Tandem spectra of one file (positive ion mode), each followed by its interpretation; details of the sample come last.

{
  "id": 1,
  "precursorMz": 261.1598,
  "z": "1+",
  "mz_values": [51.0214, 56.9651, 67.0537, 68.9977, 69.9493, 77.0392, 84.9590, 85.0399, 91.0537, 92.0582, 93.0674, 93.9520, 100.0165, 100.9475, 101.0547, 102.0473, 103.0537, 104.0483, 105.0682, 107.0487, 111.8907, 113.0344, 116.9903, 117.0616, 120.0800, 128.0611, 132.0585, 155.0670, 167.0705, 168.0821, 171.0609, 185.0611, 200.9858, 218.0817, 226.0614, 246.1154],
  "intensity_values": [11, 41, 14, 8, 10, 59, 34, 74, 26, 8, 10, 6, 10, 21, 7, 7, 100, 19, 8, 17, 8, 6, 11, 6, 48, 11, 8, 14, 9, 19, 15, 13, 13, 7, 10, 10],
  "assignment": ["", "", "C5H7+", "C3HO2+", "", "C6H5+", "", "C3H5N2O+", "C7H7+", "", "", "", "", "", "", "", "C8H7+", "", "", "C7H7O+", "", "C4H5N2O2+", "", "", "C8H10N+", "C10H8+•", "", "", "", "", "", "", "", "", "", ""]
}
Likely formula C15H20N2O2 ([M+H]+, ion C15H21N2O2+). Confidence 0.84. Observed at 5.4 min.

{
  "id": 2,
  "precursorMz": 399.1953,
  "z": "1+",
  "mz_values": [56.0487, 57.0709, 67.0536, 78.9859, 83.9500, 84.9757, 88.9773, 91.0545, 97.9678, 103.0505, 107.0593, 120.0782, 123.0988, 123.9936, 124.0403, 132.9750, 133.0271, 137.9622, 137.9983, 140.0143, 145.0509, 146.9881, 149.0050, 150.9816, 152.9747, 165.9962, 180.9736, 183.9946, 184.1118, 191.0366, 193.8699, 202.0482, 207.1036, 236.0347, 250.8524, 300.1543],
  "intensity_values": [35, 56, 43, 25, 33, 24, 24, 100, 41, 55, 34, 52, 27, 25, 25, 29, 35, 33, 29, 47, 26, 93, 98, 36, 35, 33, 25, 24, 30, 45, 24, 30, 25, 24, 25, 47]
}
Low-mass fragments fit 91.0545 C7H7+, 67.0536 C5H7+, 56.0487 C3H6N+. Commonly read as 91.0545 (benzyl or tropylium), though other structures fit. Formula: undetermined. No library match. Observed at 5.2 min.

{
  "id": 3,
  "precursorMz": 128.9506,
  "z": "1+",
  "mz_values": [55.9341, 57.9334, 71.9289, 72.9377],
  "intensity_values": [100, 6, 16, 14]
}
Likely inorganic or metal-containing ion. Confidence 0.80. Observed at 5.6 min.

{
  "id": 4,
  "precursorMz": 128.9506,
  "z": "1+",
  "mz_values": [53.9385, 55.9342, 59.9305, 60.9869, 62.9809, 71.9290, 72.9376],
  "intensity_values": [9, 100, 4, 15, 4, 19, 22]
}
Likely inorganic or metal-containing ion. Confidence 0.80. Observed at 5.4 min.

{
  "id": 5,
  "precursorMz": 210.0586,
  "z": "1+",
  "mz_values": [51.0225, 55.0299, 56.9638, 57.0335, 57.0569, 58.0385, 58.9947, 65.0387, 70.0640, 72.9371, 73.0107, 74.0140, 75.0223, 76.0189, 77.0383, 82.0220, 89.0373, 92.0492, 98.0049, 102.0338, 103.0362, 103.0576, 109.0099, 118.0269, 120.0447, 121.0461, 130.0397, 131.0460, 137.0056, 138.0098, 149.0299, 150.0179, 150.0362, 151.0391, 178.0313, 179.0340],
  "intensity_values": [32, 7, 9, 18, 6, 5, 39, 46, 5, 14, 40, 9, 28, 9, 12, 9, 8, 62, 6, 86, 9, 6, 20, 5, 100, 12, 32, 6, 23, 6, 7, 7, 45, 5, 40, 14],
  "assignment": ["C4H3+", "", "", "C3H5O+", "", "", "C2H3S+", "C5H5+", "", "", "C3H5S+", "", "", "", "C6H5+", "", "", "C6H6N+", "C4H4NS+", "C7H4N+", "", "", "C6H5S+", "", "C7H6NO+ loss of C3H6OS", "", "", "", "C7H5OS+ loss of C3H7NO", "", "", "", "C8H8NS+ loss of C2H4O2", "", "C9H8NOS+ loss of CH4O", ""]
}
Likely Aerugine, OCC1CSC(c2ccccc2O)=N1 or a close isomer (C10H11NO2S, [M+H]+). Confidence 0.70. Observed at 5.4 min.
Possible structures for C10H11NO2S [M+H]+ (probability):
- 0.30 Aerugine, OCC1CSC(c2ccccc2O)=N1
- 0.70 none of these

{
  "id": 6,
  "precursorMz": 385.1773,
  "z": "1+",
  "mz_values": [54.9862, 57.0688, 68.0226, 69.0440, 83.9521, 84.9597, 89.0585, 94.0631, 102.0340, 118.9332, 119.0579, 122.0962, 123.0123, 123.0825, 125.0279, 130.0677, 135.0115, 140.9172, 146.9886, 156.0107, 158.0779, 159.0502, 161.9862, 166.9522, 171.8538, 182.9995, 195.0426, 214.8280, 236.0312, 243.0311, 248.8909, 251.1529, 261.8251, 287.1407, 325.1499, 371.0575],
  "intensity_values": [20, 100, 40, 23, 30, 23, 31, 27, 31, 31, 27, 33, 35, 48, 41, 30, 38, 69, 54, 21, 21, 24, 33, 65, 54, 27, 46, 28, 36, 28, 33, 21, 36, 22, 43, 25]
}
Low-mass fragments fit 122.0962 C8H12N+, 102.0340 C7H4N+, 69.0440 C3H5N2+. Formula: undetermined. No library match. Observed at 5.6 min.

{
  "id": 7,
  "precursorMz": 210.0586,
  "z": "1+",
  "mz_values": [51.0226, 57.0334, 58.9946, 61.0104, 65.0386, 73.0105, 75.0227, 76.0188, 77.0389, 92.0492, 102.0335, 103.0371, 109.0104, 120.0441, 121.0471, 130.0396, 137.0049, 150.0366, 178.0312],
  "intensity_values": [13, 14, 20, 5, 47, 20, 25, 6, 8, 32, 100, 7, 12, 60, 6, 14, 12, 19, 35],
  "assignment": ["C4H3+", "C3H5O+", "C2H3S+", "C2H5S+", "C5H5+", "C3H5S+", "", "", "C6H5+", "C6H6N+", "C7H4N+", "", "C6H5S+", "C7H6NO+ loss of C3H6OS", "", "", "C7H5OS+ loss of C3H7NO", "C8H8NS+ loss of C2H4O2", "C9H8NOS+ loss of CH4O"]
}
Likely Aerugine, OCC1CSC(c2ccccc2O)=N1 or a close isomer (C10H11NO2S, [M+H]+). Confidence 0.71. Observed at 5.3 min.
Possible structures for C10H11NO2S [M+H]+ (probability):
- 0.30 Aerugine, OCC1CSC(c2ccccc2O)=N1
- 0.70 none of these

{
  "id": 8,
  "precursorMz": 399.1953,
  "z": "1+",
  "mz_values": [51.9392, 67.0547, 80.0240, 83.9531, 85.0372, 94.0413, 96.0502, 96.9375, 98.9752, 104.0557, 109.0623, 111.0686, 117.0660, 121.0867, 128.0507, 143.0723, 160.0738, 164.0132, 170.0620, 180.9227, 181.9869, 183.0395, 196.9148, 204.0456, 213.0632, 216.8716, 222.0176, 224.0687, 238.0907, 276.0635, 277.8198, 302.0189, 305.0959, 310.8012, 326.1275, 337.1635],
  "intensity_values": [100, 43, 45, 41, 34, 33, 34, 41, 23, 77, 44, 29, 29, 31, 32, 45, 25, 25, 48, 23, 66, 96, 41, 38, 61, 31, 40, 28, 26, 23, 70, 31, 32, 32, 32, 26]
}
Low-mass fragments fit 117.0660 C4H9N2O2+, 80.0240 C3H2N3+, 67.0547 C5H7+. Formula: undetermined. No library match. Observed at 5.3 min.

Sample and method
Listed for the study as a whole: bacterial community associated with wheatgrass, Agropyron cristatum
Instrument: Agilent iFunnel 6550 Q-ToF LC/MS System
Study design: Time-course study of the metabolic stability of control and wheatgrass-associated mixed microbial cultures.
Preparation in this study: Agilent Eclipse C18 column (1.8 um, 2.1x50 mm), water/acetonitrile gradient with 0.1% formic acid, 2-98% in 18 min, 0.4 mL/min; Agilent 6550 Q-ToF, positive mode MS/MS.
Material: mixed microbial culture
Study: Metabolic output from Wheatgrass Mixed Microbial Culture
Keywords: stability, MMC
MassIVE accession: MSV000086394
